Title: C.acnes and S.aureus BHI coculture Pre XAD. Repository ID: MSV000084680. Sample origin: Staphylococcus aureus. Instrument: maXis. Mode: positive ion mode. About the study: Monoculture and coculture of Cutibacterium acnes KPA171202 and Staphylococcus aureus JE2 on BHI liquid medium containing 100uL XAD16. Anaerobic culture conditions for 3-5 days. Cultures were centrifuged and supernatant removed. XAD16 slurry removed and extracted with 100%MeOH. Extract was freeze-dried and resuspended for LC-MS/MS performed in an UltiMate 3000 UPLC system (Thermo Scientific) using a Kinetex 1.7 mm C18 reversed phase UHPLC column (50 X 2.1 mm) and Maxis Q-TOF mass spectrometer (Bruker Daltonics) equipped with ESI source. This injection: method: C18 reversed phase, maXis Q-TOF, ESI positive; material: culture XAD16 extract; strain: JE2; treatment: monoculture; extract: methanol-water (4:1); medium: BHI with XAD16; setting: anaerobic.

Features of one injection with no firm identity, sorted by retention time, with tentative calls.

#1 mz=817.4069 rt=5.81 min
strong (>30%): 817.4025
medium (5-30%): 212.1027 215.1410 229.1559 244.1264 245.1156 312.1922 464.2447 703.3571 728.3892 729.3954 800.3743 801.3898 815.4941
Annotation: C36H58N8NaO12+; most likely C36H58N8O12 as [M+Na]+. No structure assigned. This ion alone may not settle the call. Confidence 0.71.
Peaks:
m/z 212.1027 C9H14N3O3+
m/z 215.1410 C13H20NaO+
m/z 229.1559 C14H22NaO+
m/z 244.1264 C8H19N3NaO4+
m/z 245.1156 C13H15N3O2+•
m/z 703.3571 C27H52N8NaO12+ (C9H6 lost)
m/z 817.4025 precursor

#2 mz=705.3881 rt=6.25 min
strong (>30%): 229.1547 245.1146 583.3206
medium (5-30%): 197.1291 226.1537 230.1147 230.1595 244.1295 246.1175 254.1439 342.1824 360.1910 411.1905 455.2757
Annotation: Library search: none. No formula scored well.

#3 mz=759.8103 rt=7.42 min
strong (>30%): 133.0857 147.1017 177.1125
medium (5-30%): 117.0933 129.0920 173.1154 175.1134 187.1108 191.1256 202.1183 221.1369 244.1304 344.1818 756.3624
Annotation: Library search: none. No formula scored well. By mass alone: 147.1017 C7H15O3+, 133.0857 C6H13O3+. Possible markers: 133.0857 (polyethylene glycol unit).

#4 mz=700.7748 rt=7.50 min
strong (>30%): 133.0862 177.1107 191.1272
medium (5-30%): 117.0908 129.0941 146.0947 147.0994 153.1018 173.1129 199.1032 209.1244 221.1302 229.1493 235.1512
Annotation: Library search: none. No formula scored well. By mass alone: 153.1018 C8H13N2O+, 117.0908 C6H13O2+.

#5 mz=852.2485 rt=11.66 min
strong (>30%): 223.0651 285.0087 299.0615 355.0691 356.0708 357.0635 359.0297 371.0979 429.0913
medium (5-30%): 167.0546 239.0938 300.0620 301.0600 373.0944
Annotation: Reads as siloxane background ion. Confidence 0.95.
